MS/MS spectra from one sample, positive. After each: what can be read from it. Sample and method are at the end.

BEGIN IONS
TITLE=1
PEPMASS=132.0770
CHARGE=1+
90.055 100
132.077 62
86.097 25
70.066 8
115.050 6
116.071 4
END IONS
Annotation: [M+H]+ of C4H9N3O2, probably Creatine, CN(CC(=O)O)C(=N)N. Estimated probability 0.89. RT 0.3 min.
Peak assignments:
- 132.077 = C4H10N3O2+ (precursor)
- 115.050 = C4H7N2O2+ (NH3 lost)
- 90.055 = C3H8NO2+ (CH2N2 lost)
Ranked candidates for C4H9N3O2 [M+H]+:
- 89% Creatine, CN(CC(=O)O)C(=N)N
- 11% something else

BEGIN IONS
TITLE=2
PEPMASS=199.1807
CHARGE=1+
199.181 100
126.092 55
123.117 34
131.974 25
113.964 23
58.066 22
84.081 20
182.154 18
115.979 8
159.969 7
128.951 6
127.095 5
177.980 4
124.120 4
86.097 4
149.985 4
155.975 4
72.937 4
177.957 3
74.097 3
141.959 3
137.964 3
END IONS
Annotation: [M+H]+ of C11H22N2O; best candidate, uncertain: N-(2,2,6,6-tetramethylpiperidin-4-yl)acetamide, CC(=O)NC1CC(C)(C)NC(C)(C)C1. Estimated probability 0.61. RT 0.4 min.
Peak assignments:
- 199.181 = C11H23N2O+ (precursor)
- 182.154 = C11H20NO+ (NH3 lost)
- 126.092 = C7H12NO+ (C4H11N lost)
- 123.117 = C9H15+ (C2H8N2O lost)
- 86.097 = C5H12N+ (C6H11NO lost)
- 84.081 = C5H10N+ (C6H13NO lost)
- 74.097 = C4H12N+ (C7H11NO lost)
- 58.066 = C3H8N+ (C8H15NO lost)
Ranked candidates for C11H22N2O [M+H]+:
- 61% N-(2,2,6,6-tetramethylpiperidin-4-yl)acetamide, CC(=O)NC1CC(C)(C)NC(C)(C)C1
- 39% something else

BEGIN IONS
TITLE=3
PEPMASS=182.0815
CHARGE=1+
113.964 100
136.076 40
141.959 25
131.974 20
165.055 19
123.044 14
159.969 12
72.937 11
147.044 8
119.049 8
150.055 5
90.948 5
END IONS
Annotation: The ion is C9H12NO3+. Some main peaks are unassigned, so the spectrum may be mixed. RT 0.4 min.

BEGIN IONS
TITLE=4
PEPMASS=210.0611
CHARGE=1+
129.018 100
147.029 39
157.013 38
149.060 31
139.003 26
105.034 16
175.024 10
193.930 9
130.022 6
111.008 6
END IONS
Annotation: [M+NH4]+ of C6H8O7, probably Citric acid, O=C(O)CC(O)(CC(=O)O)C(=O)O. Estimated probability 0.72. RT 0.4 min.
Peak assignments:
- 175.024 = C6H7O6+ (H2O + NH3 lost)
- 157.013 = C6H5O5+ (2 H2O + NH3 lost)
- 147.029 = C5H7O5+ (CH5NO2 lost)
- 129.018 = C5H5O4+ (CH7NO3 lost)
- 111.008 = C5H3O3+ (CH9NO4 lost)
Ranked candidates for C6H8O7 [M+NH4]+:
- 72% Citric acid, O=C(O)CC(O)(CC(=O)O)C(=O)O
- 11% 2-(dioxiran-3-ylmethyl)-2-hydroxybutanedioic acid, O=C(O)CC(O)(CC1OO1)C(=O)O
- 4% 2-[(3R)-3,5,5-trihydroxy-2-oxooxolan-3-yl]acetic acid, O=C(O)CC1(O)CC(O)(O)OC1=O
- 4% 2-(1-hydroperoxyethenyl)-2-hydroxybutanedioic acid, C=C(OO)C(O)(CC(=O)O)C(=O)O
- 9% something else

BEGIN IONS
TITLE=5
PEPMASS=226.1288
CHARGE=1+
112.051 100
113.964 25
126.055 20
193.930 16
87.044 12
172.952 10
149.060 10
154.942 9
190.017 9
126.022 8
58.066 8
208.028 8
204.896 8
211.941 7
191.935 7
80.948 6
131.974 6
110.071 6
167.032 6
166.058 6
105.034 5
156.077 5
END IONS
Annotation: The ion is C8H20NO6+. A better scan would help confirm this. RT 0.3 min.

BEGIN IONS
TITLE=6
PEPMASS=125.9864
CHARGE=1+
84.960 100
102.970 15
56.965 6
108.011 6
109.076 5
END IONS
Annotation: Probably not a sample metabolite as such: calcium adduct ion, CaC3H4NO2+. Estimated probability 0.65. RT 0.3 min.

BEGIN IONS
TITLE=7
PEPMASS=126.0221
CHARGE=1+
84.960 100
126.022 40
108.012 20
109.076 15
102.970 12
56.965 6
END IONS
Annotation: The ion is C2H8NO3S+. Some main peaks are unassigned, so the spectrum may be mixed. RT 0.3 min.

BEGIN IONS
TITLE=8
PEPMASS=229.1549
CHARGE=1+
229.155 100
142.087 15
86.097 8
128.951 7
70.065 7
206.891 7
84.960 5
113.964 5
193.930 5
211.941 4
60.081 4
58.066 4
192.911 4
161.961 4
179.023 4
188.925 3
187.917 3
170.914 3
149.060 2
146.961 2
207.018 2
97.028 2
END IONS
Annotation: Ion formula probably C11H21N2O3+. RT 0.4 min.

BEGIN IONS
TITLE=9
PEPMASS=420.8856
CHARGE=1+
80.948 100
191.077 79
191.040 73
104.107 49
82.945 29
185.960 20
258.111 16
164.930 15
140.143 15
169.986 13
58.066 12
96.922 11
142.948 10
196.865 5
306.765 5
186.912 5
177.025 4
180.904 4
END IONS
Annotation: Low-mass fragments fit 140.143 C9H18N+, 104.107 C5H14NO+, 58.066 C3H8N+. Formula: undetermined. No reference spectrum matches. RT 0.3 min.

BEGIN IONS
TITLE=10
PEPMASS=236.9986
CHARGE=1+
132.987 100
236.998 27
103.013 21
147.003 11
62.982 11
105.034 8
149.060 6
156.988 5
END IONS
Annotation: Reads as inorganic or metal-containing ion. Estimated probability 0.80. RT 0.3 min.

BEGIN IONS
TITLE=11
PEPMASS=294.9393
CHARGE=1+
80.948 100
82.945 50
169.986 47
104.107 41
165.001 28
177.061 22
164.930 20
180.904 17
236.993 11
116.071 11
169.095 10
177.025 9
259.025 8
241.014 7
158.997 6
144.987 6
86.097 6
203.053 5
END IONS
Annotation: Reads as inorganic or metal-containing ion. A better scan would help confirm this. Estimated probability 0.78. RT 0.3 min.

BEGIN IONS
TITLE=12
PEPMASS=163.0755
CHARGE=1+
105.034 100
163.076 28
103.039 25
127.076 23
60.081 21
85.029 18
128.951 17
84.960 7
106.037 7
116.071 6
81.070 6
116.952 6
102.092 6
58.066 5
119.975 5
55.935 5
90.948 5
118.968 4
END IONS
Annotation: [M+H]+ of C10H10O2, probably Benzoylacetone, CC(=O)CC(=O)c1ccccc1. Estimated probability 0.74. RT 0.4 min.
Peak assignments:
- 163.076 = C10H11O2+ (precursor)
- 105.034 = C7H5O+ benzoyl
- 85.029 = C4H5O2+ (*C(=O)CC(C)=O)
- 81.070 = C6H9+ (C4H2O2 lost)
Ranked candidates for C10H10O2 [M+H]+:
- 74% Benzoylacetone, CC(=O)CC(=O)c1ccccc1
- 26% something else

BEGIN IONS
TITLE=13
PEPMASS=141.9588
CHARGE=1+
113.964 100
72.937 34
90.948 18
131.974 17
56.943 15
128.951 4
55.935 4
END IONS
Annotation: Reads as inorganic or metal-containing ion. Estimated probability 0.80. RT 0.3 min.

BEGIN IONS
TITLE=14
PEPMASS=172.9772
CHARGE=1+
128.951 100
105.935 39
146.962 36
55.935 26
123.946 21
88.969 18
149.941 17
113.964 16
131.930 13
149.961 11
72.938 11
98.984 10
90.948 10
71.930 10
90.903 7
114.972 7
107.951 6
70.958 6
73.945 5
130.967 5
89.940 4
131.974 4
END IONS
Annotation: Reads as inorganic or metal-containing ion. Estimated probability 0.80. RT 0.4 min.

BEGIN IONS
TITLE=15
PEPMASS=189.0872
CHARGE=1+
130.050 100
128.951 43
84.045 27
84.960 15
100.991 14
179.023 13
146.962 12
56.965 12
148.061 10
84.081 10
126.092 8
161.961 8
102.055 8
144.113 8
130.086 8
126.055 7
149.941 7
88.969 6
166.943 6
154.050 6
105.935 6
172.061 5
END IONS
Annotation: Ion C7H13N2O4+, likely [M+H]+ of C7H12N2O4; structure open. Estimated probability 0.76. RT 0.3 min.
Peak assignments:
- 172.061 = C7H10NO4+ (NH3 lost)
- 154.050 = C7H8NO3+ (H2O + NH3 lost)
- 148.061 = C5H10NO4+ (C2H3N lost)
- 130.086 = C6H12NO2+ (CHNO2 lost)
- 130.050 = C5H8NO3+ (C2H5NO lost)
- 126.055 = C6H8NO2+ (CH5NO2 lost)
- 102.055 = C4H8NO2+ (C3H5NO2 lost)
- 84.081 = C5H10N+ (C2H3NO4 lost)
- 84.045 = C4H6NO+ (C3H7NO3 lost)
Ranked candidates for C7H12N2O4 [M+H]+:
- 28% Aceglutamide, CC(=O)NC(CCC(N)=O)C(=O)O
- 3% 2-(methyliminomethylamino)pentanedioic acid, CN=CNC(CCC(=O)O)C(=O)O
- 69% something else

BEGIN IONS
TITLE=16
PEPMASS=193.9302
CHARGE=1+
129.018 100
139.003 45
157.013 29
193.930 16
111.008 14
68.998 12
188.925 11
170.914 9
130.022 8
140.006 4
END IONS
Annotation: Formula: undetermined. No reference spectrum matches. RT 0.3 min.

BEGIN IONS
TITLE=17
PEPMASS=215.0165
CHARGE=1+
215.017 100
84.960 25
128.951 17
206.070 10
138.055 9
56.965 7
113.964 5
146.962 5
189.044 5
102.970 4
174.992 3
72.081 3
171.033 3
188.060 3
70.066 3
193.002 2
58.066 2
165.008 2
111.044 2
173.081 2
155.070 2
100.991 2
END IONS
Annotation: Formula: undetermined. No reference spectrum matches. RT 0.4 min.

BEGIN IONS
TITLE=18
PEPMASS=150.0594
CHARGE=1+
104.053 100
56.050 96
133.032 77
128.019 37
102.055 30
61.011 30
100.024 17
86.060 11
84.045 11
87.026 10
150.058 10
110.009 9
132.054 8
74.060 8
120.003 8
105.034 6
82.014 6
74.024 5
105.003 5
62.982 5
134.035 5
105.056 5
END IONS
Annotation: Neutral losses: NH3 to 133.032, CH2O2 to 104.053, CH4S to 102.055. Low-mass fragments fit 102.055 C4H8NO2+, 86.060 C4H8NO+, 74.060 C3H8NO+, 74.024 C2H4NO2+, 56.050 C3H6N+. Formula: undetermined. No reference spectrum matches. RT 0.3 min.

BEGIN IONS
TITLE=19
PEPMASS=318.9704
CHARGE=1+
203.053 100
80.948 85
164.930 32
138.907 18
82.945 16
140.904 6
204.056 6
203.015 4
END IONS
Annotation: Reads as inorganic or metal-containing ion. A better scan would help confirm this. Estimated probability 0.78. RT 0.3 min.

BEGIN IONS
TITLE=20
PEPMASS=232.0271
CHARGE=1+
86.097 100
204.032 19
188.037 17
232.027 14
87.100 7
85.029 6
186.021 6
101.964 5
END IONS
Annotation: Neutral losses: CO to 204.032, CO2 to 188.037. Low-mass fragments fit 85.029 C4H5O2+. Formula: undetermined. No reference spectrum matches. RT 0.4 min.

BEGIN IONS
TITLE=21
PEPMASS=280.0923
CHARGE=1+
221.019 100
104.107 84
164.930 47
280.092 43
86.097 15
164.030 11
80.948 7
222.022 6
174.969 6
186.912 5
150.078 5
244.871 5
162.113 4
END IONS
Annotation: [M+Na]+ of C8H20NO6P; best candidate, uncertain: Glycero-3-phosphocholine, C[N+](C)(C)CCOP(=O)([O-])OCC(O)CO. A better scan would help confirm this. Estimated probability 0.52. RT 0.3 min.
Peak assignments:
- 280.092 = C8H20NNaO6P+ (precursor)
- 221.019 = C5H11NaO6P+ (C3H9N lost)
- 162.113 = C7H16NO3+ (CH4NaO3P lost)
- 104.107 = C5H14NO+ (C3H6NaO5P lost)
- 86.097 = C5H12N+ (C3H8NaO6P lost)
Ranked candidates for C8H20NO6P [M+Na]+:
- 52% Glycero-3-phosphocholine, C[N+](C)(C)CCOP(=O)([O-])OCC(O)CO
- 6% beta-glycerylphosphocholine, C[N+](C)(C)CCOP(=O)([O-])OC(CO)CO
- 42% something else

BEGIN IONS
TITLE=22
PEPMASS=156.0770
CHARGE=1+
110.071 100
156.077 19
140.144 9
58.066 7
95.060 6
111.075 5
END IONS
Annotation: [M+H]+ of C6H9N3O2, probably histidine, NC(Cc1c[nH]cn1)C(=O)O. Estimated probability 0.77. RT 0.3 min.
Peak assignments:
- 156.077 = C6H10N3O2+ (precursor)
- 110.071 = C5H8N3+ histidine immonium
- 95.060 = C5H7N2+ (CH3NO2 lost)
- 58.066 = C3H8N+ (C3H2N2O2 lost)
Ranked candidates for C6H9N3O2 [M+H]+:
- 77% histidine, NC(Cc1c[nH]cn1)C(=O)O
- 23% something else

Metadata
Source: Mus musculus
Acquired on: Q Exactive
Preparation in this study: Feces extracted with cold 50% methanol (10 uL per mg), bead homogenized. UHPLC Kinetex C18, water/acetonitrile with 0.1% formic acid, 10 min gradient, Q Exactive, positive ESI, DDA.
Sample metadata: method: C18 positive mode DDA Q Exactive; material: serum
Project: Maternal Infant Mouse Antibiotics
